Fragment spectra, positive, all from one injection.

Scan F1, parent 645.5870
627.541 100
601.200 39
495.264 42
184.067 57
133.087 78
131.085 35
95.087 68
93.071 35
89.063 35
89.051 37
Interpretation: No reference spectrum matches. Formula: undetermined. Retention 391 s.

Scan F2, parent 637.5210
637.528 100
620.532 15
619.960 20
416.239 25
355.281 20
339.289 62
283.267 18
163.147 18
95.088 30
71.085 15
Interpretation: Best ion formula, uncertain: C42H69O4+. A better scan would help confirm this. Retention 392 s.

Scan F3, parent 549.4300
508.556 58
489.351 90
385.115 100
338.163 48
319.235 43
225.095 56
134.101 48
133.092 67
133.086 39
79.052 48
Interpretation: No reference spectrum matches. Formula: undetermined. Retention 393 s.

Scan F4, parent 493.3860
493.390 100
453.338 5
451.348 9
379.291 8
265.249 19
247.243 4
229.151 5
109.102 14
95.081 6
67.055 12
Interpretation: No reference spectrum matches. Formula: undetermined. Retention 402 s.

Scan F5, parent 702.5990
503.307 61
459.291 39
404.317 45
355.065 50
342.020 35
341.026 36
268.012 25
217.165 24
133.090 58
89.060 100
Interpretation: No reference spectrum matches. Formula: undetermined. Retention 405 s.

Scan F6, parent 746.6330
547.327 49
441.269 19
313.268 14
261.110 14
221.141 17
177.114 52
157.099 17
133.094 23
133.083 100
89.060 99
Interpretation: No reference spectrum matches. Formula: undetermined. Retention 405 s.

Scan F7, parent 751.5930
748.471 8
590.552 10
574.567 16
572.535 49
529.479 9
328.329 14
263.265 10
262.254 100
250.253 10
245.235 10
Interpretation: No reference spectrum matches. Formula: undetermined. Retention 405 s.

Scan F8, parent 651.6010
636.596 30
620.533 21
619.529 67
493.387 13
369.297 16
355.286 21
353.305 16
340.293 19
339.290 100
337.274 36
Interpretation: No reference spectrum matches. Formula: undetermined. Retention 409 s.

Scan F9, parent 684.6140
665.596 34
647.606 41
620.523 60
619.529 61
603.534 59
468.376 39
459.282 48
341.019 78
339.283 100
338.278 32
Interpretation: Best ion formula, uncertain: C41H82NO6+. Much of the strong signal is not assigned to this ion. Retention 416 s.

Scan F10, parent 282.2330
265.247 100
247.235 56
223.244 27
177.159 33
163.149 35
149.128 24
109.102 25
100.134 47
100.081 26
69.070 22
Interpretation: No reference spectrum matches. Formula: undetermined. Retention 417 s.

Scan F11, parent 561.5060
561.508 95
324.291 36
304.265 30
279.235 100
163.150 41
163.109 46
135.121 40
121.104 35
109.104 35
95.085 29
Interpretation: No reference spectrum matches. Formula: undetermined. Retention 417 s.

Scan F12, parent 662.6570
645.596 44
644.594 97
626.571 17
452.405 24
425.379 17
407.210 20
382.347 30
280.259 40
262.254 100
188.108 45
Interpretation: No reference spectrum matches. Formula: undetermined. Retention 419 s.

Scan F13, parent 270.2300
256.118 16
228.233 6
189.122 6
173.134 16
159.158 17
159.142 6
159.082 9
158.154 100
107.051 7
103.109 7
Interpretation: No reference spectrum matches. Formula: undetermined. Retention 419 s.

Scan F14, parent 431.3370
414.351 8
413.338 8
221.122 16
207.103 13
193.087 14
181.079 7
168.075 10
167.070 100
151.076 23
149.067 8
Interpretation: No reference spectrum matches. Formula candidates: C24H47O6+ 0.19. Retention 420 s.

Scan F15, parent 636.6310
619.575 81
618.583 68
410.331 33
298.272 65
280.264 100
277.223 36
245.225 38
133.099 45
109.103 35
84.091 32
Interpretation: Best ion formula, uncertain: C41H82NO3+. Retention 421 s.

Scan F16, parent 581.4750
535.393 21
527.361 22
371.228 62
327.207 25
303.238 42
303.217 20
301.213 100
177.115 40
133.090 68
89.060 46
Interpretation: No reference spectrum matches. Formula: undetermined. Retention 427 s.

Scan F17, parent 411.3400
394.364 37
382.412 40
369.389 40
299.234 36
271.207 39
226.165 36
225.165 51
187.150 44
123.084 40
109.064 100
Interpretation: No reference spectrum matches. Formula: undetermined. Retention 431 s.

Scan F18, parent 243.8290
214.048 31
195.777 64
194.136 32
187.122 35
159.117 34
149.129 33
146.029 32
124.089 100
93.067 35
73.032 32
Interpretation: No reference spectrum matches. Formula: undetermined. Retention 431 s.

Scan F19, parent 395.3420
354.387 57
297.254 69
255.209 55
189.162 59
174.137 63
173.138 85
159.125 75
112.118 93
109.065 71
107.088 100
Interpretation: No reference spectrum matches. Formula: undetermined. Retention 439 s.

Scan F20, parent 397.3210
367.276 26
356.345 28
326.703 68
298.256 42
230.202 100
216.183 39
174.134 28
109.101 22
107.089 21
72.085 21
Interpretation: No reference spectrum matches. Formula: undetermined. Retention 441 s.

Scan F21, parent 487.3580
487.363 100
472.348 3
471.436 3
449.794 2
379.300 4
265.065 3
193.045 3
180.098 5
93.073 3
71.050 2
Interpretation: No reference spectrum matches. Formula: undetermined. Retention 442 s.

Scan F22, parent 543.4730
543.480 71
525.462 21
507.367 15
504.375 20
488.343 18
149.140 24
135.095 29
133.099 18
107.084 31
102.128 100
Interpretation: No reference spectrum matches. Formula: undetermined. Mass differences fit H2O to 525.462. Retention 446 s.

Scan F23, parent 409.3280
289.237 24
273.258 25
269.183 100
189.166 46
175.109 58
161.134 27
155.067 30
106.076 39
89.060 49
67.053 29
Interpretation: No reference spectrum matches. Formula: undetermined. Retention 453 s.

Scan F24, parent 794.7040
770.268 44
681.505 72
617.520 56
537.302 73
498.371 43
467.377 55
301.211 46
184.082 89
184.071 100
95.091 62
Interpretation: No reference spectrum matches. Formula: undetermined. Retention 455 s.

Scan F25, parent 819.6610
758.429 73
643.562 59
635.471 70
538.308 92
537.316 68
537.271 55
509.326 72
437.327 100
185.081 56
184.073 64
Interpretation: A weak lead: PC 37:1, C45H88NO8P, [M+NH4]+. Retention 468 s.

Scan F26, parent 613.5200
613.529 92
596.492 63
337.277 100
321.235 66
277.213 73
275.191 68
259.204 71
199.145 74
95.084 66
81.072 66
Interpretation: Best ion formula, uncertain: C40H69O4+. A better scan would help confirm this. Retention 471 s.

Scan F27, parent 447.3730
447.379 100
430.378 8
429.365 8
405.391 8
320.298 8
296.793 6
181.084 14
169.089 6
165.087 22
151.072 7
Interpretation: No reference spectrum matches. Formula: undetermined. Retention 471 s.

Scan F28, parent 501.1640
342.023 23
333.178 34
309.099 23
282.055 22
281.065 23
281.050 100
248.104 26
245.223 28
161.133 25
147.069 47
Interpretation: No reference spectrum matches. Formula: undetermined. Retention 474 s.

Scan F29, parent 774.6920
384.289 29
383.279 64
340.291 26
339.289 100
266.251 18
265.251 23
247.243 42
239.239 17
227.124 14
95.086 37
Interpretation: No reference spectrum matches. Formula: undetermined. Retention 474 s.

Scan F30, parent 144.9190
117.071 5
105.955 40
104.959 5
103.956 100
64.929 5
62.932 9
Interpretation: Reads as inorganic or metal-containing ion. Retention 476 s.

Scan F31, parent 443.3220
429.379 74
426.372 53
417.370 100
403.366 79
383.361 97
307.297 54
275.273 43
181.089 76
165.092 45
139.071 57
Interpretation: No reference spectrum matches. Formula: undetermined. Retention 479 s.

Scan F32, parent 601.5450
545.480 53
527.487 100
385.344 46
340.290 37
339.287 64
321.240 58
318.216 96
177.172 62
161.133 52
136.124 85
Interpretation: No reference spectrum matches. Formula: undetermined. Mass differences fit C4H8 to 545.480. Retention 481 s.

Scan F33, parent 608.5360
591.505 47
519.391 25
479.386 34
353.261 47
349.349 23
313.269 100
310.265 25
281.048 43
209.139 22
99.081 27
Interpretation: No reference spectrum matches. Formula: undetermined. Retention 483 s.

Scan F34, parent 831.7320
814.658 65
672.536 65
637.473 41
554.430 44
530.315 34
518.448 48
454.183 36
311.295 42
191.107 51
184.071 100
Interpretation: Best ion formula, uncertain: C48H100N2O6P+. Retention 487 s.

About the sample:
Instrument: Xevo TQ MS
Run type: blank
Project: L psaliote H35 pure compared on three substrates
